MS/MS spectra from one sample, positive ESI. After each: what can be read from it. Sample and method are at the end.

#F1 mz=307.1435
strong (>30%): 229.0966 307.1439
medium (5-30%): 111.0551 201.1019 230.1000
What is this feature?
[M+H]+ of C19H18N2O2; best candidate, uncertain: COc1nc(Cc2ccccc2)c(=O)[nH]c1Cc1ccccc1. Class: Diazines. Estimated probability 0.54. It comes off at 379 s.
Ranked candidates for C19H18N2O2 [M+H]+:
- COc1nc(Cc2ccccc2)c(=O)[nH]c1Cc1ccccc1, p=0.54
- other, p=0.46
Fragment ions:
- 111.0551 = C5H7N2O+ loss of C14H12O
- 201.1019 = C12H13N2O+ loss of C7H6O
- 229.0966 = C13H13N2O2+ loss of C6H6
- 307.1439 = C19H19N2O2+ (precursor)

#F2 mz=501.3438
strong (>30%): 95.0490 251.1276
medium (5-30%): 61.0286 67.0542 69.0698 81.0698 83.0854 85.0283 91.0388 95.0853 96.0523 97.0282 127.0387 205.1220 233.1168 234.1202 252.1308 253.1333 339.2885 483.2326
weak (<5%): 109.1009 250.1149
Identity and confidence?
Fragments with one fitting formula: 127.0387 C6H7O3+, 97.0282 C5H5O2+, 95.0853 C7H11+, 95.0490 C6H7O+, 91.0388 C3H7O3+, 85.0283 C4H5O2+, 83.0854 C6H11+, 81.0698 C6H9+, 69.0698 C5H9+, 67.0542 C5H7+, 61.0286 C2H5O2+. It comes off at 385 s.

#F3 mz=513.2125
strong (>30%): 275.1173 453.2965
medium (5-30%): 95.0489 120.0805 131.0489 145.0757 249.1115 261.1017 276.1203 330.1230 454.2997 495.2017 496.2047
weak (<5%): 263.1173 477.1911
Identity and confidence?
Likely formula C29H28N4O5 ([M+H]+, ion C29H29N4O5+). Class: Carboxylic acids and derivatives. Estimated probability 0.92. It comes off at 388 s.
Fragment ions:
- 95.0489 = C6H7O+
- 120.0805 = C8H10N+
- 131.0489 = C9H7O+
- 145.0757 = C9H9N2+
- 249.1115 = C14H17O4+
- 261.1017 = C17H13N2O+
- 263.1173 = C17H15N2O+
- 275.1173 = C18H15N2O+
- 330.1230 = C20H16N3O2+ loss of C9H13NO3
- 477.1911 = C29H25N4O3+ loss of 2 H2O
- 495.2017 = C29H27N4O4+ loss of H2O

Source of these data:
Organism listed for the study: Alternaria
Instrument: Q Exactive
Study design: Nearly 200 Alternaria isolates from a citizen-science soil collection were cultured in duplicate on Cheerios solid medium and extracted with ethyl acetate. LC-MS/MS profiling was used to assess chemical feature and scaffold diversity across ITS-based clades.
Time: 3 weeks
Material: fungal culture extract
Extract: ethyl acetate
Method: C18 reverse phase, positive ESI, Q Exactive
Dataset: Chemical and Genetic Fungal Diversity
Keywords: LCMS, ALTERNARIA
